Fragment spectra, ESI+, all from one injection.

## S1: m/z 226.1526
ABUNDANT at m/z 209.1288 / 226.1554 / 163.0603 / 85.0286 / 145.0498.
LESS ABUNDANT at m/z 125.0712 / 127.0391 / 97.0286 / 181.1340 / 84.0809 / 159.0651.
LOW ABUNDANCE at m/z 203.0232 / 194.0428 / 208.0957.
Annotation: By mass alone: 84.0809 C5H10N+. No formula scored well. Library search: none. tR 0.9 min.

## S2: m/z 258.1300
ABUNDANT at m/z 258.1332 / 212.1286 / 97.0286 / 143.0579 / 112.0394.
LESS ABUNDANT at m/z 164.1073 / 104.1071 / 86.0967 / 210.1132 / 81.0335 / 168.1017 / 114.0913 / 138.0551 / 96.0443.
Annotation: By mass alone: 104.1071 C5H14NO+, 86.0967 C5H12N+. No formula scored well. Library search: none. tR 0.9 min.

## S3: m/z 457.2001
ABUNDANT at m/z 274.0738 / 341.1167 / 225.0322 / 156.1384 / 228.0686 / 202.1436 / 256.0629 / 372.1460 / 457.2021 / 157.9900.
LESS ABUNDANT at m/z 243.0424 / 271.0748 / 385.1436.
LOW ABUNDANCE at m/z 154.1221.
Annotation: Tentative formulas, best first: C21H33N2O7S+ (score 0.10, explains 96%). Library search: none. tR 1.6 min.

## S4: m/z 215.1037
ABUNDANT at m/z 137.0711 [C7H9N2O+ loss of C2H6O3] / 215.1035 [C9H15N2O4+ (precursor)] / 169.0972 [C8H13N2O2+ loss of CH2O2] / 197.0922 [C9H13N2O3+ loss of H2O] / 197.1649.
LESS ABUNDANT at m/z 128.1071 [C7H14NO+ loss of C2HNO3] / 84.0810 [C5H10N+] / 86.0966 [C5H12N+] / 183.0766 [C8H11N2O3+ loss of CH4O] / 197.1285 / 156.1386 / 126.0914 [C7H12NO+ loss of C2H3NO3] / 138.1279.
LOW ABUNDANCE at m/z 109.0760 [C6H9N2+].
Annotation: Ion C9H15N2O4+, likely [M+H]+ of C9H14N2O4; structure open. tR 0.8 min.

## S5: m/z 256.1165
ABUNDANT at m/z 256.1153 [C10H19NNaO5+ (precursor)] / 196.0936 [C8H15NNaO3+ loss of C2H4O2].
LESS ABUNDANT at m/z 141.0399 / 97.0285 [C5H5O2+] / 196.0713 / 238.1172 / 210.0863 / 166.0847 [C7H13NNaO2+ loss of C3H6O3] / 238.0714 / 176.1048 [C9H15NNaO+ loss of CH4O4] / 142.0480 [C4H9NNaO3+] / 220.0947.
LOW ABUNDANCE at m/z 154.0836 [C6H13NNaO2+] / 83.0103 [C2H4NaO2+].
Annotation: Tentatively CC(C)CC(NC(C(=O)O)C(C)O)C(=O)O or a related isomer (C10H19NO5, [M+Na]+). Class: Carboxylic acids and derivatives. tR 0.8 min.
Structure candidates for C10H19NO5 [M+Na]+, most likely first: CC(C)CC(NC(C(=O)O)C(C)O)C(=O)O (55%); CC(C)CC(NCC(O)CC(=O)O)C(=O)O (in silico) (4%); none of these (41%)

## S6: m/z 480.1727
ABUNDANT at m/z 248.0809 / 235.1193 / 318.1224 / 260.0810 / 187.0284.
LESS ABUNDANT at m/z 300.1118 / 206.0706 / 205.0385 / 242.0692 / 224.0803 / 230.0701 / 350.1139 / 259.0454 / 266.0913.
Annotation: Neutral losses: C6H10O5 to 318.1224, C6H12O6 to 300.1118. No formula scored well. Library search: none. tR 0.8 min.

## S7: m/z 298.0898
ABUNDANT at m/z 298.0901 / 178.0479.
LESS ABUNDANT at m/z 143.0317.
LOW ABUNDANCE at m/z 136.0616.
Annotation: Tentative formulas, best first: C11H17NNaO7+ (score 0.77, explains 72%). Top candidate: [M+Na]+ of C11H17NO7. If C11H17NNaO7+: fragments: 178.0479 C7H9NNaO3+, 143.0317 C4H8NaO4+, 136.0616 C4H10NO4+. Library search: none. tR 1.1 min.

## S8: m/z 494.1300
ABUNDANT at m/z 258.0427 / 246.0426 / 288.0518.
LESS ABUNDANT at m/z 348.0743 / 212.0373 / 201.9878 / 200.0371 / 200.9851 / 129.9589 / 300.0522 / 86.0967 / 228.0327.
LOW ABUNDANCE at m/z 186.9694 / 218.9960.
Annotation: Neutral losses: C6H10O4 to 348.0743. By mass alone: 86.0967 C5H12N+. No formula scored well. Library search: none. tR 1.0 min.

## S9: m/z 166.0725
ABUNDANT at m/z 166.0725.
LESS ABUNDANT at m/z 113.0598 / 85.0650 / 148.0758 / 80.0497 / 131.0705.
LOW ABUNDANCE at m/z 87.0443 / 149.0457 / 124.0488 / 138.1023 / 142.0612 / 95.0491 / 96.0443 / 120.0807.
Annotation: Best ion formula, uncertain: C6H8N5O+. This scan alone may not settle the call. tR 0.7 min.

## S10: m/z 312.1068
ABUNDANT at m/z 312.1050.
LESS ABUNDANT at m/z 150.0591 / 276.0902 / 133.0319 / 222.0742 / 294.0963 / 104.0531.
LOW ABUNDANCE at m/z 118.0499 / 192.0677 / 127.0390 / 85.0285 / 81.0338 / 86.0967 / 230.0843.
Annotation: Neutral losses: H2O to 294.0963. By mass alone: 118.0499 C4H8NO3+, 86.0967 C5H12N+, 85.0285 C4H5O2+. No formula scored well. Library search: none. tR 0.9 min.

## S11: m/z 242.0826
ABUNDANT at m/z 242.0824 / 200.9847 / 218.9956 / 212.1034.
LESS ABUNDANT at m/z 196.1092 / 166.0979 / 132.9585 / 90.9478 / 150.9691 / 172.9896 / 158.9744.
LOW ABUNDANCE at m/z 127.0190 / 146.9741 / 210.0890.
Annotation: Composition C9H17NNaO3S+; not identified further. This ion alone may not settle the call. tR 1.0 min.

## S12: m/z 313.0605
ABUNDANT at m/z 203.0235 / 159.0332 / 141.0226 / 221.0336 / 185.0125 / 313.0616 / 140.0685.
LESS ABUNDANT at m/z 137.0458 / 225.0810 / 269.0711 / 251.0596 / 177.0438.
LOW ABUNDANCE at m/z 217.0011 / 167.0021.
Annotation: Reads as calcium adduct ion (CaC12H17O7+). tR 0.9 min.

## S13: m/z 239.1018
ABUNDANT at m/z 239.1030 [C11H15N2O4+ (precursor)] / 144.0656 [C6H10NO3+ loss of C5H5NO].
LESS ABUNDANT at m/z 152.0708 [C8H10NO2+ loss of C3H5NO2] / 135.0916 [C8H11N2+] / 98.0602 [C5H8NO+].
LOW ABUNDANCE at m/z 149.0713 [C8H9N2O+ loss of C3H6O3] / 177.0664 [C9H9N2O2+ loss of C2H6O2] / 207.1127 / 195.0887 / 193.0688 / 179.0817 [C9H11N2O2+ loss of C2H4O2] / 221.0923 [C11H13N2O3+ loss of H2O] / 134.0602 [C8H8NO+] / 149.1077 [C9H13N2+ loss of C2H2O4].
Annotation: Ion C11H15N2O4+, likely [M+H]+ of C11H14N2O4; structure open. tR 0.6 min.

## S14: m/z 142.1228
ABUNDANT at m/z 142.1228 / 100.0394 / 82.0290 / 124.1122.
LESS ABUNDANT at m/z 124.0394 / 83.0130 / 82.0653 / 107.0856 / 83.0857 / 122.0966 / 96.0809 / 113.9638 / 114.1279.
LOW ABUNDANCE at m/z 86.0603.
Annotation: Composition C8H16NO+; not identified further. tR 0.7 min.

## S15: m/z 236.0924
ABUNDANT at m/z 236.0915 [C12H14NO4+ (precursor)].
LESS ABUNDANT at m/z 144.0657 [C6H10NO3+ loss of C6H4O] / 159.0654 [C7H11O4+ loss of C5H3N] / 126.0914 / 218.1388 / 98.0602 [C5H8NO+] / 172.0975.
LOW ABUNDANCE at m/z 149.0269 / 200.0929 / 158.0811 / 190.1332 / 218.0778 / 148.0391 [C8H6NO2+ loss of C4H8O2] / 118.0864.
Annotation: Best ion formula, uncertain: C12H14NO4+. tR 0.6 min.

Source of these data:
Organism or sample type: Fusarium culmorum and Serratia plymuthica
MS platform: Q-Exactive
Preparation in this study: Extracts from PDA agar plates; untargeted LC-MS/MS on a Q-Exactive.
Sample: treatment: co-culture interaction zone; medium: PDA agar
Data set: Fusarium - Serratia Interaction
Keywords: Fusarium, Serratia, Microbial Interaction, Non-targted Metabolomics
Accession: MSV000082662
